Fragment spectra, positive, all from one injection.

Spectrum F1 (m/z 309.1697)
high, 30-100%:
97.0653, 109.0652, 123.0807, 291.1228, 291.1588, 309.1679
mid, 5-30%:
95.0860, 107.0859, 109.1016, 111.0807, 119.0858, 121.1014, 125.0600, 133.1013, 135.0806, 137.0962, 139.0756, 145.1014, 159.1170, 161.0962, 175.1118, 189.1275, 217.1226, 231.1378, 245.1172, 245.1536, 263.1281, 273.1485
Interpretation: Precursor loses 2 H2O to 273.1485, C2H6O to 263.1281, CH2O2 + H2O to 245.1536. Low-mass fragments fit 161.0962 C11H13O+, 159.1170 C12H15+, 145.1014 C11H13+, 137.0962 C9H13O+, 135.0806 C9H11O+, 133.1013 C10H13+, 125.0600 C7H9O2+, 119.0858 C9H11+, 111.0807 C7H11O+, 109.1016 C8H13+, 109.0652 C7H9O+, 107.0859 C8H11+, 97.0653 C6H9O+, 95.0860 C7H11+. RT 6.1 min.

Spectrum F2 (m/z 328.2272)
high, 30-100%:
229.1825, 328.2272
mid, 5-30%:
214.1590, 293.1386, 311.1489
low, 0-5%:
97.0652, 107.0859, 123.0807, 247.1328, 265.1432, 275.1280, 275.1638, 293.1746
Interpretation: Ion formula probably C21H30NO2+. (p = 0.80). RT 6.1 min.
Fragment ions: 214.1590 = C15H20N+ | 229.1825 = C16H23N+• | 328.2272 = precursor

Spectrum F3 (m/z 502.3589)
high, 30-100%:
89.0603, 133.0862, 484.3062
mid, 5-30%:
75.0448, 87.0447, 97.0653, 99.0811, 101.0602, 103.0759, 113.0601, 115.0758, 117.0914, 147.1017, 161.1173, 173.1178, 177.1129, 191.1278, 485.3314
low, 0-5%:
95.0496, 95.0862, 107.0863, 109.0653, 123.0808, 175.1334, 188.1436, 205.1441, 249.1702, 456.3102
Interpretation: Ion C23H52NO10+, likely [M+NH4]+ of C23H48O10; structure open. Likely class: Organooxygen compounds. (p = 0.92). RT 6.2 min.
Fragment ions: 75.0448 = C3H7O2+ | 87.0447 = C4H7O2+ | 89.0603 = C4H9O2+ | 97.0653 = C6H9O+ | 99.0811 = C6H11O+ | 101.0602 = C5H9O2+ | 103.0759 = C5H11O2+ | 109.0653 = C7H9O+ | 113.0601 = C6H9O2+ | 115.0758 = C6H11O2+ | 117.0914 = C6H13O2+ | 133.0862 = C6H13O3+ | 147.1017 = C7H15O3+ | 161.1173 = C8H17O3+ | 173.1178 = C9H17O3+ | 175.1334 = C9H19O3+ | 177.1129 = C8H17O4+ | 191.1278 = C9H19O4+ | 205.1441 = C10H21O4+

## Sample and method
Species named by the depositors: Bacillariophyta
MS platform: Q Exactive
Preparation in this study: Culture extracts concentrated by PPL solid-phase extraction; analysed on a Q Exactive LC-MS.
Sample metadata: extract: PPL solid-phase extraction
Title: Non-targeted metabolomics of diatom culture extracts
